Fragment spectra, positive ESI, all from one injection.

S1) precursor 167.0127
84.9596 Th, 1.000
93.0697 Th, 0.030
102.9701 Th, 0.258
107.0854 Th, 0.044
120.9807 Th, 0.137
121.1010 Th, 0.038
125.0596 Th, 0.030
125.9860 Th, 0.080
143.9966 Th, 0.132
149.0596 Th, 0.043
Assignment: Reads as inorganic or metal-containing ion. Observed at 254 s.

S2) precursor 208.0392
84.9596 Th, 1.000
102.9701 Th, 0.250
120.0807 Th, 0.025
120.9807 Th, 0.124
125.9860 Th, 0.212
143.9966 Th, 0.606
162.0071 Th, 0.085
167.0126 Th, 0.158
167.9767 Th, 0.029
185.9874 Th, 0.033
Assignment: Probably not a sample metabolite as such: calcium adduct ion, CaC7H10N3O2+. Observed at 254 s.

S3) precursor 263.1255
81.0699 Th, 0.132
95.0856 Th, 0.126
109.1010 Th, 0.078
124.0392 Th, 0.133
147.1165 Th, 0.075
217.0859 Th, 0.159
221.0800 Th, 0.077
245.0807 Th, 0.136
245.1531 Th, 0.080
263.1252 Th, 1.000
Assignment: Ion formula C13H20NaO4+; adduct and structure open. This ion alone may not settle the call. Observed at 256 s.
Annotated peaks: 263.1252 C13H20NaO4+ precursor; 147.1165 C11H15+; 109.1010 C8H13+; 95.0856 C7H11+; 81.0699 C6H9+

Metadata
Instrument: Q Exactive
This injection: extract: ethyl acetate; method: C18 reverse phase, positive ESI, Q Exactive; run type: standard
Title: Chemical and Genetic Fungal Diversity
